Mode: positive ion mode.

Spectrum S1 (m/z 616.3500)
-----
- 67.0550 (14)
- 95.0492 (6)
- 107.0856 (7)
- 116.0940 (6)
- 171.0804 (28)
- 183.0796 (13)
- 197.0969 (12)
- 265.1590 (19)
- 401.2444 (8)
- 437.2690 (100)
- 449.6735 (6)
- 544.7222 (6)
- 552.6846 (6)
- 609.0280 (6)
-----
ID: Low-mass fragments fit 107.0856 C8H11+, 95.0492 C6H7O+.

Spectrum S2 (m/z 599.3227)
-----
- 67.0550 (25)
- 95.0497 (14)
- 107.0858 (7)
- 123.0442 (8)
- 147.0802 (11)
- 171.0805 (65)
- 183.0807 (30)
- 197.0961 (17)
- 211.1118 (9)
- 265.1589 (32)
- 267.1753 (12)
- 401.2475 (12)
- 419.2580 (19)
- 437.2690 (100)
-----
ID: Low-mass fragments fit 171.0805 C12H11O+, 123.0442 C7H7O2+, 107.0858 C8H11+, 95.0497 C6H7O+. Tentative formulas, best first: C35H43N4O5+ (score 0.11, explains 83%).

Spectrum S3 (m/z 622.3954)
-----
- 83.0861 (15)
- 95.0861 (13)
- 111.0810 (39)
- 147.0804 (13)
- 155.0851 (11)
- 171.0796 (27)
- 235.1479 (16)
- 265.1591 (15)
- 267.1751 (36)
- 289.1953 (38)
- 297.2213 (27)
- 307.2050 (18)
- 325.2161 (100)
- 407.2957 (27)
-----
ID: Ion formula probably C34H56NO9+.
Peaks: 83.0861 C6H11+ | 95.0861 C7H11+ | 111.0810 C7H11O+ | 147.0804 C10H11O+ | 155.0851 C12H11+ | 235.1479 C18H19+ | 265.1591 C19H21O+ | 267.1751 C19H23O+ | 289.1953 C22H25+ | 297.2213 C21H29O+

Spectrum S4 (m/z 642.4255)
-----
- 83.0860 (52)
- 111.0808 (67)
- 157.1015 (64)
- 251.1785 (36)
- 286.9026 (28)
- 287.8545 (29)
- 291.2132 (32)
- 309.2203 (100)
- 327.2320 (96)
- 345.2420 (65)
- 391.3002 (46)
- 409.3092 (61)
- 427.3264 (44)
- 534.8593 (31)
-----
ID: Low-mass fragments fit 157.1015 C12H13+, 111.0808 C7H11O+, 83.0860 C6H11+.

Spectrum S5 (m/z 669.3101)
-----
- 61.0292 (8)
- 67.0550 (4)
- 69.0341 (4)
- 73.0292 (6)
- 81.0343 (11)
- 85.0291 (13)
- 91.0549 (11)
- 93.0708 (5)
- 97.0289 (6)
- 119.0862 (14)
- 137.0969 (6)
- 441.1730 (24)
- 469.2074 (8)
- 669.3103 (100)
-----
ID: Ion formula probably C31H50NaO14+.
Peaks: 61.0292 C2H5O2+ | 67.0550 C5H7+ | 69.0341 C4H5O+ | 73.0292 C3H5O2+ | 81.0343 C5H5O+ | 85.0291 C4H5O2+ | 91.0549 C7H7+ | 93.0708 C7H9+ | 97.0289 C5H5O2+ | 119.0862 C9H11+ | 137.0969 C9H13O+ | 469.2074 C23H33O10+ | 669.3103 C31H50NaO14+ (precursor)

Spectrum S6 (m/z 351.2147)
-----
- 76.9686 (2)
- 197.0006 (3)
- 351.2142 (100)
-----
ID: Ion formula C18H32NaO5+; adduct and structure open. Another ion of the same compound would help confirm this.

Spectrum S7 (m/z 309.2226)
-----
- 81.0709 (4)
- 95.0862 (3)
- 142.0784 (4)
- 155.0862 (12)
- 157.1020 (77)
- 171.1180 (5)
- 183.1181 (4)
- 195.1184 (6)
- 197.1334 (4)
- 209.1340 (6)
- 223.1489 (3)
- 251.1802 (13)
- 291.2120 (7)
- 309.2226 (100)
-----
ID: Low-mass fragments fit 157.1020 C12H13+, 155.0862 C12H11+.

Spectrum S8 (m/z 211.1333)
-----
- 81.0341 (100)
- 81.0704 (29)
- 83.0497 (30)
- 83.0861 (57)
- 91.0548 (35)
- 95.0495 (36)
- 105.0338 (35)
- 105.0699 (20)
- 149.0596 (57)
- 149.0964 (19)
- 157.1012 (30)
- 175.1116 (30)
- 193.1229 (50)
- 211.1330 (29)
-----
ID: Ion C12H19O3+, likely [M+H]+ of C12H18O3; structure open.
Peaks: 81.0341 C5H5O+ | 81.0704 C6H9+ | 83.0497 C5H7O+ | 83.0861 C6H11+ | 91.0548 C7H7+ | 95.0495 C6H7O+ | 105.0338 C7H5O+ | 105.0699 C8H9+ | 149.0596 C9H9O2+ | 149.0964 C10H13O+ | 157.1012 C12H13+ | 175.1116 C12H15O+ | 193.1229 C12H17O2+ | 211.1330 C12H19O3+ (precursor)

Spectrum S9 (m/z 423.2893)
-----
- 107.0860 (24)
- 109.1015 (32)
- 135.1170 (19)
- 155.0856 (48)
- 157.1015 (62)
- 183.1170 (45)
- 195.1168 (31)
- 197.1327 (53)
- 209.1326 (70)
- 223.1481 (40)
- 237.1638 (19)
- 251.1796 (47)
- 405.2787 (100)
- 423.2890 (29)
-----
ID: Ion formula C28H39O3+; adduct and structure open. Likely class: Steroids and steroid derivatives.
Peaks: 107.0860 C8H11+ | 109.1015 C8H13+ | 135.1170 C10H15+ | 155.0856 C12H11+ | 157.1015 C12H13+ | 183.1170 C14H15+ | 195.1168 C15H15+ | 197.1327 C15H17+ | 209.1326 C16H17+ | 223.1481 C17H19+ | 237.1638 C18H21+ | 251.1796 C19H23+ | 423.2890 C28H39O3+ (precursor)

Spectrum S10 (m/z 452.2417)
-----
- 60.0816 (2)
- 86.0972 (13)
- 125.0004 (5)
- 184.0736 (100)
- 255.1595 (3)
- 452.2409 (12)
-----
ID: Tentatively the lipid LPC 12:2;O (C20H38NO8P, [M+H]+).
Peaks: 86.0972 C5H12N+ | 125.0004 C2H6O4P+ | 184.0736 C5H15NO4P+ | 452.2409 C20H39NO8P+ (precursor)

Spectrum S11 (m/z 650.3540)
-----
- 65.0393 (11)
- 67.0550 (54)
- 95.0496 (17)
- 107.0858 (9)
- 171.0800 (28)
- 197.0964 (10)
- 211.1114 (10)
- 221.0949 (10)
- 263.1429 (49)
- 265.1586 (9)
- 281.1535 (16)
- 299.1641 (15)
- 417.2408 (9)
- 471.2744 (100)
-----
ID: Low-mass fragments fit 107.0858 C8H11+, 95.0496 C6H7O+.

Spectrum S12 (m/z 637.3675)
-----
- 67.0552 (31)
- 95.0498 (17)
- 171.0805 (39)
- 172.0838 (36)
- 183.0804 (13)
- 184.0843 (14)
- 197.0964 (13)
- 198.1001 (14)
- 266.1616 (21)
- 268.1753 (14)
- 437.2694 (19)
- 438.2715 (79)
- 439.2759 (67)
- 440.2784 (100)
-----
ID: Low-mass fragments fit 171.0805 C12H11O+, 95.0498 C6H7O+.

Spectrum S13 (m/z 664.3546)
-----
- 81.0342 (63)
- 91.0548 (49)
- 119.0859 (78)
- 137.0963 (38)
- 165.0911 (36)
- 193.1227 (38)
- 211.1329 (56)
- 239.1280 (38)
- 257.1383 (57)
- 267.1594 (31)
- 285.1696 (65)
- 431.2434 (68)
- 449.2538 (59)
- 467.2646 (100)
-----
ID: Tentatively the lipid MGDG 22:4;O4 (C31H50O14, [M+NH4]+).
Peaks: 81.0342 C5H5O+ | 91.0548 C7H7+ | 119.0859 C9H11+ | 137.0963 C9H13O+ | 165.0911 C10H13O2+ | 193.1227 C12H17O2+ | 211.1329 C12H19O3+ | 239.1280 C13H19O4+ | 257.1383 C13H21O5+ | 267.1594 C15H23O4+ | 285.1696 C15H25O5+ | 467.2646 C25H39O8+

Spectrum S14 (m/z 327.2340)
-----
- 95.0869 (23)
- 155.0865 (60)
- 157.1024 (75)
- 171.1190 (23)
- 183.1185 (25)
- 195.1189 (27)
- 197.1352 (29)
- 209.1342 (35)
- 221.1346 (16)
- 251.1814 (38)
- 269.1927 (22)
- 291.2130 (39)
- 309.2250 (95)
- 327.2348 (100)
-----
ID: Losses from the precursor: H2O to 309.2250, 2 H2O to 291.2130.

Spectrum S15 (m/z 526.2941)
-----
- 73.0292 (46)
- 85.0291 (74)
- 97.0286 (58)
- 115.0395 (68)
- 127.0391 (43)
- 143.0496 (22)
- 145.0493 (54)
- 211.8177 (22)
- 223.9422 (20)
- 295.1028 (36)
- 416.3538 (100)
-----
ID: Low-mass fragments fit 127.0391 C6H7O3+, 115.0395 C5H7O3+, 97.0286 C5H5O2+, 85.0291 C4H5O2+.
